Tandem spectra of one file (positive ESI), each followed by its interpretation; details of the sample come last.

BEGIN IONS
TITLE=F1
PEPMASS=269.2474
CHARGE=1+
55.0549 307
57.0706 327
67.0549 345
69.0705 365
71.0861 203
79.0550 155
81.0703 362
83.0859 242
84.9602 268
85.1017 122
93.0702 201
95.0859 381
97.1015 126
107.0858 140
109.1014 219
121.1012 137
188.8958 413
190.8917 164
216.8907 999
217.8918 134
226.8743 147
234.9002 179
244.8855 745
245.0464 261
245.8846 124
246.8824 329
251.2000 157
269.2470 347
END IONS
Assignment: Ion formula C17H33O2+; adduct and structure open. Retention time: 0.4 min.

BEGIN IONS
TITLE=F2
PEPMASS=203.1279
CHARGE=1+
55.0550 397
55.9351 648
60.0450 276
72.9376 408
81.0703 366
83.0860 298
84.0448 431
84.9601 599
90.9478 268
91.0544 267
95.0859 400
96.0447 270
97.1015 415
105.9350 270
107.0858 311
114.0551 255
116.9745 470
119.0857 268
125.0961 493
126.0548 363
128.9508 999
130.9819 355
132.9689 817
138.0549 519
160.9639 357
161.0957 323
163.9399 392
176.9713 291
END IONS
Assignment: Tentative composition C10H19O4+. The call may need more than this one scan. Much of the strong signal is not assigned to this ion. Retention time: 0.4 min.

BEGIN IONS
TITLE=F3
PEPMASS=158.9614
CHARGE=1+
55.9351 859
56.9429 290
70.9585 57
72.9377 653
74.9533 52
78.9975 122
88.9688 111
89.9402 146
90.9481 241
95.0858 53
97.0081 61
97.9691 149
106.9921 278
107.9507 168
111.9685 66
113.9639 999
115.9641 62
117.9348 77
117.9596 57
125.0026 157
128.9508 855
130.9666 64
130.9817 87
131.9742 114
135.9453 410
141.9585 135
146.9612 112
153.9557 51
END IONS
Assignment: Likely inorganic or metal-containing ion. (p = 0.80). Retention time: 0.4 min.

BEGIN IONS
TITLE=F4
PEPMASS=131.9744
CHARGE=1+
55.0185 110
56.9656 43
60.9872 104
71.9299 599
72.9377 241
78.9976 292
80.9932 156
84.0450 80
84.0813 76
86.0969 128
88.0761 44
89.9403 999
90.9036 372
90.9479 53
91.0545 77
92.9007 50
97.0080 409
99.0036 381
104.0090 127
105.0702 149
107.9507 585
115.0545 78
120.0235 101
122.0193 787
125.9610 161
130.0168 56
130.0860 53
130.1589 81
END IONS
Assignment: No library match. No confident formula. Retention time: 0.4 min.

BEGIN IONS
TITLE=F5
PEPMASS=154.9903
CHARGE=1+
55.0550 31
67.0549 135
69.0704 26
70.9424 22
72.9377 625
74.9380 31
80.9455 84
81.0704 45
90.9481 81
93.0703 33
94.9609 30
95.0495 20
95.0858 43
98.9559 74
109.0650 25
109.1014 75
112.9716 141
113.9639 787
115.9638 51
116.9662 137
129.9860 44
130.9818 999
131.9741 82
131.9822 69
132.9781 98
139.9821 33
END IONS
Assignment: Likely inorganic or metal-containing ion. A better scan would help confirm this. (p = 0.78). Retention time: 0.4 min.

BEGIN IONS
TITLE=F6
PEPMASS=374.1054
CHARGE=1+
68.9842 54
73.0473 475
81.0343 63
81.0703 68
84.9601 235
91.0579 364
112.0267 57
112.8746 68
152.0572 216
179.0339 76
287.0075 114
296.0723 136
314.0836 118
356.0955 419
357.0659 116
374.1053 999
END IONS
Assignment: Tentative composition C13H21NNaO10+. Retention time: 0.4 min.

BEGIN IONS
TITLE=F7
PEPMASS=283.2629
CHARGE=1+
55.0550 275 C4H7+
57.0706 343 C4H9+
67.0548 147 C5H7+
69.0705 416 C5H9+
71.0862 210 C5H11+
81.0704 255 C6H9+
83.0860 276 C6H11+
84.9601 142
85.1016 132 C6H13+
93.0702 130 C7H9+
95.0859 260 C7H11+
97.0652 111 C6H9O+
97.1017 171 C7H13+
109.1015 120 C8H13+
121.1012 117 C9H13+
135.1169 112 C10H15+
149.1325 105 C11H17+
182.0601 291
190.8728 103
208.8837 143
210.0548 406
210.0909 290
238.0861 999
239.0893 206
241.8831 129
247.2416 142 C18H31+ (2 H2O lost)
259.8945 103
265.2523 111 C18H33O+ (H2O lost)
END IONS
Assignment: Ion formula C18H35O2+; adduct and structure open. (p = 1.00). Retention time: 0.4 min.

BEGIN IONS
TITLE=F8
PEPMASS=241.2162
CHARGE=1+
55.0550 655 C4H7+
55.9351 311
57.0706 774 C4H9+
67.0548 854 C5H7+
69.0705 786 C5H9+
71.0498 346 C4H7O+
71.0862 302 C5H11+
72.9377 380
79.0548 308 C6H7+
81.0703 999 C6H9+
83.0861 640 C6H11+
84.9602 400
85.0651 247 C5H9O+
93.0702 548 C7H9+
95.0859 898 C7H11+
97.0652 220 C6H9O+
97.1016 211 C7H13+
107.0861 337 C8H11+
109.1014 594 C8H13+
113.9639 327
121.1013 302 C9H13+
123.1174 383 C9H15+
135.1170 210
194.9429 397
205.1947 238 C15H25+ (2 H2O lost)
208.8831 306
217.9594 248
241.2157 678 precursor
END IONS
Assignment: A weak lead: FA 15:1, C15H28O2, [M+H]+. (p = 0.58). Retention time: 0.5 min.

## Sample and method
Species: Mus musculus
Instrument: Q Exactive
This injection: run type: standard; method: C8 column, positive mode, Q Exactive
Study: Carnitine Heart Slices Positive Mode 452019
